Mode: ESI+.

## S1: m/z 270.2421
HIGH [over 25%] at m/z 138.1275 [C9H16N+] 170.1536 [C10H20NO+] 235.1324 238.2161 [C15H28NO+] 253.1430 270.2423 [precursor].
MID [5 to 25%] at m/z 84.0807 [C5H10N+] 100.0754 [C5H10NO+] 168.1383 [C10H18NO+] 189.1269 193.0854 207.1378 217.1219 253.1066.
Result: C16H32NO2+; most likely C16H31NO2 as [M+H]+. No structure assigned. (p = 0.83). Retention time: 6.0 min.

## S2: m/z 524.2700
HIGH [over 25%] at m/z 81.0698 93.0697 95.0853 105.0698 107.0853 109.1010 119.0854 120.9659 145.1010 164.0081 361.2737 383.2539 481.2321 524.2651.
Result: Fragments with one fitting formula: 119.0854 C9H11+, 109.1010 C8H13+, 107.0853 C8H11+, 105.0698 C8H9+, 95.0853 C7H11+, 93.0697 C7H9+, 81.0698 C6H9+. Retention time: 9.9 min.

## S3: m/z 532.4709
HIGH [over 25%] at m/z 260.2367 [C18H30N+] 262.2523 [C18H32N+].
MID [5 to 25%] at m/z 81.0698 [C6H9+] 93.0698 [C7H9+] 94.0647 [C6H8N+] 95.0854 [C7H11+] 107.0851 [C8H11+] 109.1011 [C8H13+] 243.2102 [C18H27+] 250.2517 [C17H32N+] 280.2627 [C18H34NO+] 407.3351 452.3910 514.4612 [C34H60NO2+].
Result: A weak lead: Cer 34:4;O2, C34H61NO3, [M+H]+. (p = 0.51). Retention time: 11.2 min.

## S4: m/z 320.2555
HIGH [over 25%] at m/z 320.2559 [precursor].
MID [5 to 25%] at m/z 95.0854 [C7H11+] 302.2173.
LOW [up to 5%] at m/z 93.0697 [C7H9+] 96.0887 107.0852 [C8H11+] 109.1012 [C8H13+] 121.1007 131.0855 [C10H11+] 147.1165 [C11H15+] 173.1319 [C13H17+] 274.2530 285.2204 303.2294 [C18H32NaO2+].
Result: Ion formula C18H35NNaO2+; adduct and structure open. Class: Fatty Acyls. This ion alone may not settle the call. (p = 0.98). Retention time: 10.5 min.

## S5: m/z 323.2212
HIGH [over 25%] at m/z 291.1944 [C18H27O3+] 323.2220 [precursor].
MID [5 to 25%] at m/z 81.0699 [C6H9+] 93.0697 [C7H9+] 95.0854 [C7H11+] 107.0853 [C8H11+] 109.1010 [C8H13+] 121.1010 137.0958 [C9H13O+] 149.0958 [C10H13O+] 151.1115 [C10H15O+] 163.1115 [C11H15O+] 165.0909 [C10H13O2+] 181.1219 [C11H17O2+].
Result: A weak lead: FA 18:4;O2 methyl ester, C19H30O4, [M+H]+. (p = 0.55). Retention time: 10.2 min.

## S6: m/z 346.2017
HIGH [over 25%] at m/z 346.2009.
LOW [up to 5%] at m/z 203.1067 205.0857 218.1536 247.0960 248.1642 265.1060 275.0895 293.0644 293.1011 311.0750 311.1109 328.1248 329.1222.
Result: Unknown. Retention time: 0.7 min.

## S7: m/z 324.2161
HIGH [over 25%] at m/z 293.1736 [C17H25O4+].
MID [5 to 25%] at m/z 81.0699 [C6H9+] 93.0698 [C7H9+] 95.0853 [C7H11+] 109.1009 [C8H13+] 121.1010 133.1008 237.1121 [C13H17O4+] 283.2088 289.2155 307.2255.
LOW [up to 5%] at m/z 107.0850 [C8H11+] 119.0851 [C9H11+] 135.1168 [C10H15+].
Result: Tentative composition C18H30NO4+. (p = 0.69). Retention time: 10.4 min.

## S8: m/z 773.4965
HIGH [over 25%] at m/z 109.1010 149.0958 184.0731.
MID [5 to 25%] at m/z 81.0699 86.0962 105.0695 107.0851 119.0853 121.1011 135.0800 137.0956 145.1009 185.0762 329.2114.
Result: Fragments with one fitting formula: 149.0958 C10H13O+, 137.0956 C9H13O+, 119.0853 C9H11+, 109.1010 C8H13+, 107.0851 C8H11+, 105.0695 C8H9+, 86.0962 C5H12N+, 81.0699 C6H9+. Retention time: 11.4 min.

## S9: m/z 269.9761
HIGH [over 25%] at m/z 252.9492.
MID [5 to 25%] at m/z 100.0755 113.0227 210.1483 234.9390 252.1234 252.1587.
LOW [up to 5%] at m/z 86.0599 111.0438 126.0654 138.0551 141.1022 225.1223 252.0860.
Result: Precursor loses NH3 to 252.9492, H2O + NH3 to 234.9390. Retention time: 0.8 min.

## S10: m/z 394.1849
HIGH [over 25%] at m/z 269.1529 [C18H21O2+] 297.1476 [C19H21O3+] 315.1579 [C19H23O4+] 333.1692 [C19H25O5+] 343.1536 361.1641 379.1753.
MID [5 to 25%] at m/z 255.1372 [C17H19O2+] 287.1632 [C18H23O3+] 325.1424 333.1320 [C18H21O6+] 343.1907 361.1260 379.1361.
Result: Tentative composition C20H28NO7+. (p = 0.75). Retention time: 6.0 min.

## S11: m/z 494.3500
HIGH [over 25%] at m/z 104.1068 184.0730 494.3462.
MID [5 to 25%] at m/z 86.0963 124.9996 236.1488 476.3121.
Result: Fragments with one fitting formula: 104.1068 C5H14NO+, 86.0963 C5H12N+. Commonly read as 104.1068 (choline), though other structures fit. Formula candidates: C25H52NO6S+, score 0.36. Retention time: 9.8 min.

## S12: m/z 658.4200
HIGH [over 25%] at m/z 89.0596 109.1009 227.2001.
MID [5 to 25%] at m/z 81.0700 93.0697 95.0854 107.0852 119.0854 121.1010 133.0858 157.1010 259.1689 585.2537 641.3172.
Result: Fragments with one fitting formula: 157.1010 C12H13+, 119.0854 C9H11+, 109.1009 C8H13+, 107.0852 C8H11+, 95.0854 C7H11+, 93.0697 C7H9+, 89.0596 C4H9O2+, 81.0700 C6H9+. Commonly read as 89.0596 (polyethylene glycol unit), though other structures fit. Retention time: 11.0 min.

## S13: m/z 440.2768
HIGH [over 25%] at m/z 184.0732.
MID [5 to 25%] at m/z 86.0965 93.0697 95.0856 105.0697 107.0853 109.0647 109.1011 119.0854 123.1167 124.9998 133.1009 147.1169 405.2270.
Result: Formula candidates: C20H43NO7P+, score 0.68. If right, neutral C20H42NO7P, [M+H]+. Assuming C20H43NO7P+: peaks explained: 184.0732 C5H15NO4P+, 147.1169 C11H15+, 124.9998 C2H6O4P+, 123.1167 C9H15+, 119.0854 C9H11+, 109.1011 C8H13+, 109.0647 C7H9O+, 107.0853 C8H11+, 105.0697 C8H9+, 95.0856 C7H11+, 93.0697 C7H9+, 86.0965 C5H12N+. Retention time: 8.6 min.

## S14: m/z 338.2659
HIGH [over 25%] at m/z 275.1978 303.1929 320.2249 321.2036 338.2650 [precursor].
MID [5 to 25%] at m/z 81.0700 [C6H9+] 95.0853 [C7H11+] 109.1010 [C8H13+] 119.0852 [C9H11+] 121.1012 124.0062 257.1890 285.1824 321.1664.
Result: Ion formula C18H37NNaO3+; adduct and structure open. This ion alone may not settle the call. (p = 0.98). Retention time: 9.5 min.
